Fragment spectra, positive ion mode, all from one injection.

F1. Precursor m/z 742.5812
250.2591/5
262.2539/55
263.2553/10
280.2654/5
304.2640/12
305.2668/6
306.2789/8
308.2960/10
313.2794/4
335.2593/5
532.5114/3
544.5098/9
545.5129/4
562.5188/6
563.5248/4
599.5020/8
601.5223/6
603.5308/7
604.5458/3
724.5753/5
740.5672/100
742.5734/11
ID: Composition C42H80NO9+; not identified further. Observed at 631 s.

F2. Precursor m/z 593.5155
81.0713/3
85.1034/2
95.0869/7 = C7H11+
97.1027/2
109.1023/6 = C8H13+
123.1178/4
133.1030/2
137.1325/3
149.1345/2
151.1491/3
239.2391/6 = C16H31O+
245.2272/7 = C18H29+
257.2484/4
263.2375/13 = C18H31O+
264.2433/2
313.2743/100 = C19H37O3+
314.2781/22
315.2827/3
337.2749/74 = C21H37O3+
338.2777/15
575.5050/26 = C37H67O4+
576.5082/11
ID: Ion formula probably C37H69O5+. Observed at 637 s.

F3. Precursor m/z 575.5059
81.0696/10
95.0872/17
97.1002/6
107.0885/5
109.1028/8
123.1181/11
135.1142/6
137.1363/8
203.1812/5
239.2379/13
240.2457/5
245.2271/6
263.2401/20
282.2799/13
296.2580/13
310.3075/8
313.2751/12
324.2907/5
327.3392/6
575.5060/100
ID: Ion formula probably C37H67O4+. Observed at 638 s.

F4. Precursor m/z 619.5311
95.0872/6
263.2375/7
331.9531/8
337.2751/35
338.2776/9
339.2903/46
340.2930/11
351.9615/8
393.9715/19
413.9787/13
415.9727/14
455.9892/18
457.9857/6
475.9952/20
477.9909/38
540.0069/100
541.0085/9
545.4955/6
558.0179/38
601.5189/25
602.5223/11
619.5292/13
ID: Ion formula probably C39H71O5+. Much of the strong signal is not assigned to this ion. Observed at 640 s.

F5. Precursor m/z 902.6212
175.1331/3 = C9H19O3+
331.2166/2 = C20H29NO3+•
389.2559/3 = C20H37O7+
447.2955/3 = C33H37N+•
603.5269/2 = C38H69NO4+•
622.4219/2 = C31H60NO11+
679.4672/3 = C35H67O12+
737.5059/3 = C38H73O13+
795.5414/3
853.5854/2
902.6241/100 = C48H88NO14+ (precursor)
ID: Ion formula probably C48H88NO14+. Observed at 660 s.

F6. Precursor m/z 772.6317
121.1020/2
135.1189/3
247.2435/4
264.2686/10
265.2708/3
282.2794/23
283.2856/5
300.2903/6 = C18H38NO2+
328.3237/12 = C20H42NO2+
574.5560/7
575.5662/3
592.5682/100 = C38H74NO3+
593.5716/40
594.5747/10
610.5783/39 = C38H76NO4+
611.5809/16
612.5852/2
ID: C44H86NO9+; most likely C44H85NO9 as [M+H]+. No structure assigned. Likely class: Sphingolipids. Observed at 676 s.

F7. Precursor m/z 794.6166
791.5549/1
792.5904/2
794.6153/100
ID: Composition C44H85NNaO9+; not identified further. This ion alone may not settle the call. Observed at 678 s.

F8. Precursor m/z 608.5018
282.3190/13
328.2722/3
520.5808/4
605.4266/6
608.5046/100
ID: Composition C38H67NNaO3+; not identified further. This ion alone may not settle the call. Observed at 684 s.

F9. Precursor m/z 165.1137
77.0408/5
83.0624/24
95.0620/5
96.0685/4
106.0668/7
107.0638/8
109.0789/8
121.0801/5
122.0835/9
123.0915/22 = C7H11N2+
124.0873/100 = C6H10N3+
125.0798/9
126.0741/5
131.0625/5
135.0914/6
137.0954/4
147.0926/10
148.0891/23
149.0736/8
163.0911/5
ID: Composition C8H13N4+; not identified further. This scan alone may not settle the call. Observed at 787 s.

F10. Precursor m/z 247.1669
83.0622/3
107.0618/9 = C6H7N2+
124.0879/100 = C6H10N3+
125.0914/8
148.0886/29 = C8H10N3+
149.1086/2
165.1139/11 = C8H13N4+
189.1128/3
ID: Ion formula probably C12H19N6+. Observed at 790 s.

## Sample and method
Source given for the study: food metagenome
Instrument: maXis
Preparation in this study: Standard ethanol extraction; C18 reversed-phase UHPLC; Bruker maXis Impact QTOF, positive polarity LC-MS/MS.
Material: wheat
Method: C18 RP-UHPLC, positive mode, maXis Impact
Extract: ethanol
Dataset: GFOP - Food - Plate11 grain nut
MassIVE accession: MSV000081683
